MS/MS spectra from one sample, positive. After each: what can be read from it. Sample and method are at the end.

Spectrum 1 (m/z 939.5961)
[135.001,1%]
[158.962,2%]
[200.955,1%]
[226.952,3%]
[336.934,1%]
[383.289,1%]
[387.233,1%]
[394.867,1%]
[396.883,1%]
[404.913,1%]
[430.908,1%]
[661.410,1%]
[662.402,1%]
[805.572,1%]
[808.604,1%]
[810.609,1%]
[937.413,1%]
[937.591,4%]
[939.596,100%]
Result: Ion formula probably C51H88O13P+. A better scan would help confirm this. Retention 8.6 min.

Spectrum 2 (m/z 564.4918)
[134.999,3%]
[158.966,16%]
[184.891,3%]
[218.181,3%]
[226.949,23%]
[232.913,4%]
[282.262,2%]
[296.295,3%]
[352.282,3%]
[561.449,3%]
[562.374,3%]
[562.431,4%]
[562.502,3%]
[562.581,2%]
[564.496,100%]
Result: Ion formula probably C33H67NNaO4+. Another ion of the same compound would help confirm this. Retention 8.7 min.

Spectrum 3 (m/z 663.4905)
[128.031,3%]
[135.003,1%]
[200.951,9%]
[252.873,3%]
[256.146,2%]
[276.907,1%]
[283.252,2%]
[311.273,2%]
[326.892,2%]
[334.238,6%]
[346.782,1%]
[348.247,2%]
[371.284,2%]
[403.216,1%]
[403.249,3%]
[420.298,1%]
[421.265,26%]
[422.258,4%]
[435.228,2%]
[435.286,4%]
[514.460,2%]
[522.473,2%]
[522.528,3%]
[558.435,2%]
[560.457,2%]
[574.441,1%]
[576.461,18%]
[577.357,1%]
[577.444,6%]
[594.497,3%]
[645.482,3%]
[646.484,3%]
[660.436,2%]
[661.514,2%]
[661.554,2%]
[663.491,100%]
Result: Ion formula probably C36H68N2NaO7+. Estimated probability 0.59. Retention 8.8 min.
Candidates for C36H68N2O7 [M+Na]+, with the chance of each: CC(C)CCCCCCCCCCCC(=O)OC(CCCCCCCCCCC(C)C)CC(=O)NCC(=O)NC(CO)C(=O)O (0.40); Topostin D (D640), CCCCCCCCCCCCCC(CC(=O)NCC(=O)NC(CO)C(=O)O)OC(=O)CCCCCCCCCCCC(C)C (0.05); something else (0.55)
Peak assignments: 128.031 = C3H7NNaO3+; 135.003 = C2H3N2O5+; 348.247 = C19H35NNaO3+; 371.284 = C18H40N2NaO4+; 420.298 = C21H42NO7+; 421.265 = C21H38N2NaO5+; 435.286 = C22H40N2NaO5+; 522.528 = C34H68NO2+ loss of C2NNaO5; 645.482 = C36H66N2NaO6+ loss of H2O; 663.491 = precursor

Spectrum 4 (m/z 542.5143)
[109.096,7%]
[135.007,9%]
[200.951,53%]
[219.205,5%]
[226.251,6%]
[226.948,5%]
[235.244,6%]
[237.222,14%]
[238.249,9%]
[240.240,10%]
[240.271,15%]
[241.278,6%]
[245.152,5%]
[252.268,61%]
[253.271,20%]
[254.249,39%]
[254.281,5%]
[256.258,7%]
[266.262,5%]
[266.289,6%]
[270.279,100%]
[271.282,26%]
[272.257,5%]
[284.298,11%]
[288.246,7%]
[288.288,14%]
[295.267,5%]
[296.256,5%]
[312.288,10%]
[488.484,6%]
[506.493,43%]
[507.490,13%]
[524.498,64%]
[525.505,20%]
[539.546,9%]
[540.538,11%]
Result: C33H68NO4+; most likely C33H67NO4 as [M+H]+. No structure assigned. A better scan would help confirm this. Estimated probability 0.74. Retention 8.8 min.
Peak assignments: 226.251 = C15H32N+; 235.244 = C17H31+; 237.222 = C16H29O+; 252.268 = C17H34N+; 254.249 = C16H32NO+; 254.281 = C17H36N+; 270.279 = C17H36NO+; 272.257 = C16H34NO2+; 288.288 = C17H38NO2+; 296.256 = C18H34NO2+; 312.288 = C19H38NO2+; 488.484 = C33H62NO+ loss of 3 H2O; 506.493 = C33H64NO2+ loss of 2 H2O

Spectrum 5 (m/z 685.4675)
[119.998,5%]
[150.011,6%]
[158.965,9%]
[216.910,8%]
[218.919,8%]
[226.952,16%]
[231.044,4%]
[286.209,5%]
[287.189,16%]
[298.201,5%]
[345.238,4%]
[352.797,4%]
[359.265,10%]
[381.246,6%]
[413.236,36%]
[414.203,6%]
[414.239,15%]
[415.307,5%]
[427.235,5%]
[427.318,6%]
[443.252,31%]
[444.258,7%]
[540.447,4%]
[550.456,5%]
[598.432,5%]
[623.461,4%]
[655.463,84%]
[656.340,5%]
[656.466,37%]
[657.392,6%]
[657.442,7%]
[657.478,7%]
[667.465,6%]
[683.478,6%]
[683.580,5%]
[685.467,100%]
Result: Ion formula probably C39H66NaO8+. A better scan would help confirm this. Retention 8.8 min.

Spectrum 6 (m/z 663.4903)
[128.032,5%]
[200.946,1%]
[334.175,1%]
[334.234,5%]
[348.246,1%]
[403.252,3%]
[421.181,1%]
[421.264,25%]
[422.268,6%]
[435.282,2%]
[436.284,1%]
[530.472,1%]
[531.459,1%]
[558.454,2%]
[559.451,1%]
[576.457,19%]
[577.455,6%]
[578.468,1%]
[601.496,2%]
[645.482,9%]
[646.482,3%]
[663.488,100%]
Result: Tentatively Topostin D (D640), CCCCCCCCCCCCCC(CC(=O)NCC(=O)NC(CO)C(=O)O)OC(=O)CCCCCCCCCCCC(C)C or a related isomer (C36H68N2O7, [M+Na]+). Estimated probability 0.52. Retention 8.8 min.
Candidates for C36H68N2O7 [M+Na]+, with the chance of each: CC(C)CCCCCCCCCCCC(=O)OC(CCCCCCCCCCC(C)C)CC(=O)NCC(=O)NC(CO)C(=O)O (0.30); Topostin D (D640), CCCCCCCCCCCCCC(CC(=O)NCC(=O)NC(CO)C(=O)O)OC(=O)CCCCCCCCCCCC(C)C (0.11); NAGlySer 15:0/16:0, CCCCCCCCCCCCCCC(=O)OC(CCCCCCCC)CCCCCCC(=O)NCC(=O)NC(CO)C(=O)O (0.04); CC(C)CCCCCCCCCCCC(CC(=O)NCC(=O)NC(CO)C(=O)O)OC(=O)CCCCCCCCCCC(C)C (in silico) (0.03); something else (0.52)
Peak assignments: 128.032 = C3H7NNaO3+; 421.264 = C21H38N2NaO5+; 435.282 = C22H40N2NaO5+; 530.472 = C31H64NO5+ loss of C5H4NNaO2; 558.454 = C35H60NO4+ loss of CH8NNaO3; 601.496 = C35H66N2NaO4+ loss of CH2O3; 645.482 = C36H66N2NaO6+ loss of H2O; 663.488 = precursor

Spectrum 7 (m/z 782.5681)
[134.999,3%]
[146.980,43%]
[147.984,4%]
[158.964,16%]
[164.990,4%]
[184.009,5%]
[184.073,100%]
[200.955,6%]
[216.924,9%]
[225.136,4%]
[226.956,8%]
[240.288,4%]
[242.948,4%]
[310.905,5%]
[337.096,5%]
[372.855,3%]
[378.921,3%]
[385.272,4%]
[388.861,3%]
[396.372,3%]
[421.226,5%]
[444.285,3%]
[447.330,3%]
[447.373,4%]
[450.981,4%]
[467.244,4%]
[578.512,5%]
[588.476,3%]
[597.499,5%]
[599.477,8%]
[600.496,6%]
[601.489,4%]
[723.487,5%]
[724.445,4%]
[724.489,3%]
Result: Likely the lipid PC 36:4 (C44H80NO8P, [M+H]+). Estimated probability 0.89. Retention 8.9 min.
Peak assignments: 184.073 = C5H15NO4P+; 337.096 = C20H18O3P+; 578.512 = C36H68NO4+; 600.496 = C38H66NO4+ loss of C6H15O4P

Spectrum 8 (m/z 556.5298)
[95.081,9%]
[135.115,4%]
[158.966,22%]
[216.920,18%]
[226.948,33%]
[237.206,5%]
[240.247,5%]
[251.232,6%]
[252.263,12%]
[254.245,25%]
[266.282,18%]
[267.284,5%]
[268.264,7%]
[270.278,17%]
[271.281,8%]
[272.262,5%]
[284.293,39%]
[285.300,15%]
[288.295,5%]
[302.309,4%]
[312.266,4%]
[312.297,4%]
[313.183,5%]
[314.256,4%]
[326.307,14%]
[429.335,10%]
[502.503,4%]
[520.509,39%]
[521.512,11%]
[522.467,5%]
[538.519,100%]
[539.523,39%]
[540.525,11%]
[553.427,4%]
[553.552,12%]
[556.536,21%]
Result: Likely the lipid Cer 34:0;O3 (C34H69NO4, [M+H]+). Estimated probability 0.81. Retention 8.9 min.
Peak assignments: 266.282 = C18H36N+; 268.264 = C17H34NO+; 270.278 = C17H36NO+; 284.293 = C18H38NO+; 326.307 = C20H40NO2+; 520.509 = C34H66NO2+ loss of 2 H2O; 538.519 = C34H68NO3+ loss of H2O

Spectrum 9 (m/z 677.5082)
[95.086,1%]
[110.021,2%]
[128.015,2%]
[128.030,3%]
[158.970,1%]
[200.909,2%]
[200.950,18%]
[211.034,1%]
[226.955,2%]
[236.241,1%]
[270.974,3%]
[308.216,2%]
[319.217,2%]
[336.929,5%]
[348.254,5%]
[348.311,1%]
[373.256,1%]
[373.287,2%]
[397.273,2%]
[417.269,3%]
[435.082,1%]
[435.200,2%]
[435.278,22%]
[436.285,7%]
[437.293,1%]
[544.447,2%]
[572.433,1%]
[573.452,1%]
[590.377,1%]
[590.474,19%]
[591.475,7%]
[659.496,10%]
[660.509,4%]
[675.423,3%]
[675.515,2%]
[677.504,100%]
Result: C37H70N2NaO7+; most likely C37H70N2O7 as [M+Na]+. No structure assigned. Class: Carboxylic acids and derivatives. Estimated probability 0.88. Retention 9.0 min.
Candidates for C37H70N2O7 [M+Na]+, with the chance of each: CC(C)CCCCCCCCCCCC(=O)OC(CCCCCCCCCCCC(C)C)CC(=O)NCC(=O)NC(CO)C(=O)O (0.45); NAGlySer 15:0/17:0, CCCCCCCCCCCCCCC(=O)OC(CCCCCCCC)CCCCCCCC(=O)NCC(=O)NC(CO)C(=O)O (0.14); CCCC(C)CCCCCCCCCC(CC(=O)NCC(=O)NC(CO)C(=O)O)OC(=O)CCCCCCCCCCCC(C)C (0.04); something else (0.37)
Peak assignments: 95.086 = C7H11+; 110.021 = C3H5NNaO2+; 128.030 = C3H7NNaO3+; 319.217 = C22H27N2+; 348.254 = C21H34NO3+; 348.311 = C19H42NO4+; 435.278 = C22H40N2NaO5+; 437.293 = C25H41O6+; 572.433 = C35H58NO5+ loss of C2H12NNaO2; 659.496 = C37H68N2NaO6+ loss of H2O; 677.504 = precursor

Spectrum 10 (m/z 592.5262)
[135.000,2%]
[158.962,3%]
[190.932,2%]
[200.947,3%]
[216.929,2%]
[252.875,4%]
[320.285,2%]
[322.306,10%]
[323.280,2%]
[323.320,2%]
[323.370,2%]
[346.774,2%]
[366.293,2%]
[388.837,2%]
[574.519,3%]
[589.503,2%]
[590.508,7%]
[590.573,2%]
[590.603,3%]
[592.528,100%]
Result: Composition C37H70NO4+; not identified further. A better scan would help confirm this. Retention 9.1 min.

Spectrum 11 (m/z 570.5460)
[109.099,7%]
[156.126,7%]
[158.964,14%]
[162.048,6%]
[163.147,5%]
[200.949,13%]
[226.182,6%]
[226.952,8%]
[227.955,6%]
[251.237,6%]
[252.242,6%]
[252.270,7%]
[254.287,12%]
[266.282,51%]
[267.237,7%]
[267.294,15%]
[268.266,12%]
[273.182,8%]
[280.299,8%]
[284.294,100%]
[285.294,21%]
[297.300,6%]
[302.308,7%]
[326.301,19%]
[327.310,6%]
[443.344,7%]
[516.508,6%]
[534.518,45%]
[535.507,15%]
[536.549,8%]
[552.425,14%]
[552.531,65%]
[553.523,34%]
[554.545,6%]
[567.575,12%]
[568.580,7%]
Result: Likely the lipid Cer 35:0;O3 (C35H71NO4, [M+H]+). Estimated probability 0.76. Retention 9.1 min.
Peak assignments: 109.099 = C8H13+; 163.147 = C12H19+; 226.182 = C13H24NO2+; 251.237 = C17H31O+; 252.270 = C17H34N+; 266.282 = C18H36N+; 280.299 = C19H38N+; 284.294 = C18H38NO+; 516.508 = C35H66NO+ loss of 3 H2O; 534.518 = C35H68NO2+ loss of 2 H2O; 535.507 = C35H67O3+ loss of H2O + NH3; 552.531 = C35H70NO3+ loss of H2O; 553.523 = C35H69O4+ loss of NH3

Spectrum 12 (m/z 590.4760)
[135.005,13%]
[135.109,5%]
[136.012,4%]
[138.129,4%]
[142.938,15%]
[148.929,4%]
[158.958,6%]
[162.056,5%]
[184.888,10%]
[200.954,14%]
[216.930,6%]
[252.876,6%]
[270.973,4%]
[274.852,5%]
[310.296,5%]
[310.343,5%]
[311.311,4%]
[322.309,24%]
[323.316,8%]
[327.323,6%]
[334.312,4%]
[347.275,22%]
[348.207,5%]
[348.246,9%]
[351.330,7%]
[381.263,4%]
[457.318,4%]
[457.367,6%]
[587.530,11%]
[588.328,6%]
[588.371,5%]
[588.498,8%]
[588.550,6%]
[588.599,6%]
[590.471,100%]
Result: Composition C34H65NNaO5+; not identified further. A better scan would help confirm this. Retention 9.3 min.

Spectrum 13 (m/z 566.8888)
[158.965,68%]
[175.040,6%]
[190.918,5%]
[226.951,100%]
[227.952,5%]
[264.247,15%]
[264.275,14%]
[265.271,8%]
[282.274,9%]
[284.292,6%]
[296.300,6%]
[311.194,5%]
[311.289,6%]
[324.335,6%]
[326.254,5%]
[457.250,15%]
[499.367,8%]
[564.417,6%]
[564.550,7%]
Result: Probably not a sample metabolite as such: salt cluster ion, C8O8F12Na5+. Estimated probability 0.86. Retention 9.5 min.

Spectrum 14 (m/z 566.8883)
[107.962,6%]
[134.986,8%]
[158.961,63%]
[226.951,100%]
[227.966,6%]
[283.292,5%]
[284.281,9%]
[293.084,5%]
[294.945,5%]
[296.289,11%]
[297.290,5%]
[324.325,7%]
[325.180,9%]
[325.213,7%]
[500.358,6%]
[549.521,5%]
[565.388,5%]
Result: Probably not a sample metabolite as such: salt cluster ion, C8O8F12Na5+. Estimated probability 0.70. Retention 9.6 min.

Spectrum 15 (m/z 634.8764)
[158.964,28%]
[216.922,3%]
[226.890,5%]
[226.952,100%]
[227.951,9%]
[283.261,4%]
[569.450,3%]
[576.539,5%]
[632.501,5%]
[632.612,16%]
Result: Reads as inorganic or metal-containing ion. A better scan would help confirm this. Estimated probability 0.78. Retention 9.7 min.

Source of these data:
Source given for the study: animalia
Mass spectrometer: maXis
Preparation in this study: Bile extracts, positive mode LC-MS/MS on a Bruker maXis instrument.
Material: bile
Method: positive mode LC-MS/MS, maXis
Project: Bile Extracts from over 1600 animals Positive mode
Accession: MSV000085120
